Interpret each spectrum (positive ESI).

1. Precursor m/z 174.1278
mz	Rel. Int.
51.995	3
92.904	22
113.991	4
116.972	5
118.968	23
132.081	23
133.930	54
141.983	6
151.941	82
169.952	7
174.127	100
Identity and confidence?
The ion is C12H16N+. This scan alone may not settle the call. RT = 511 s

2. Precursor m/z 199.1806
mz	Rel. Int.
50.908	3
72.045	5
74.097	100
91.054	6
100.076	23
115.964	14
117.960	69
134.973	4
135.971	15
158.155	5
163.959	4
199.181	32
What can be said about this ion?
Likely formula C11H22N2O ([M+H]+, ion C11H23N2O+). Likely class: Organic carbonic acids and derivatives. (p = 0.76). RT = 513 s.
Chance of each structure for C11H22N2O [M+H]+: 3-cyclohexyl-1,1-diethylurea, CCN(CC)C(=O)NC1CCCCC1 0.49; none of these 0.51

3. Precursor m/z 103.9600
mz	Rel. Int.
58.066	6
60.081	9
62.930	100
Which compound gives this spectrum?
Likely inorganic or metal-containing ion. (p = 0.80). RT = 514 s

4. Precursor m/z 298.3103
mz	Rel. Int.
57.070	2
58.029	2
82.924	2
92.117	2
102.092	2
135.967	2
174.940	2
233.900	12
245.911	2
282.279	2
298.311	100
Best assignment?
Peaks explained: 282.279 C18H36NO+, 102.092 C5H12NO+, 58.029 C2H4NO+, 57.070 C4H9+. Tentative composition C19H40NO+. RT = 514 s

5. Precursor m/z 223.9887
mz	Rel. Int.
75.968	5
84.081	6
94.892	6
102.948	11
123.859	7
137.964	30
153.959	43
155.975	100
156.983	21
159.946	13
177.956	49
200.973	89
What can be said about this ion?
Likely inorganic or metal-containing ion. (p = 0.80). RT = 514 s

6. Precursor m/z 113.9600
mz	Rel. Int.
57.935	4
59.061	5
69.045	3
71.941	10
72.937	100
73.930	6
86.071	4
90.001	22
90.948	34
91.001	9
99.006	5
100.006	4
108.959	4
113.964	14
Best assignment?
Likely inorganic or metal-containing ion. This scan alone may not settle the call. (p = 0.78). RT = 515 s

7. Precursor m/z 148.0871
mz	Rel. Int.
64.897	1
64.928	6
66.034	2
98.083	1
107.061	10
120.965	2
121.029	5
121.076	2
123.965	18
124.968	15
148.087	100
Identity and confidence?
Main product ions: 121.076 C7H9N2+, 107.061 C6H7N2+, 66.034 C4H4N+. Tentative composition C8H10N3+. RT = 517 s

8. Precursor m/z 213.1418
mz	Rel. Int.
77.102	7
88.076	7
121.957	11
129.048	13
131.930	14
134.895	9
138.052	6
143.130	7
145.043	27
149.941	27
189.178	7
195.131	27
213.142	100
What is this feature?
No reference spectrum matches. No formula scored well. Precursor loses H2O to 195.131. RT = 519 s

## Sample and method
Organism: Mus musculus
Mass spectrometer: Q Exactive
Preparation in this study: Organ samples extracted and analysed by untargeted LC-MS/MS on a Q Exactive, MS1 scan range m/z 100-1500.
Sex: female
Study: ABX 3D Mouse Plates 22-28
Keywords: 3DMouse
MassIVE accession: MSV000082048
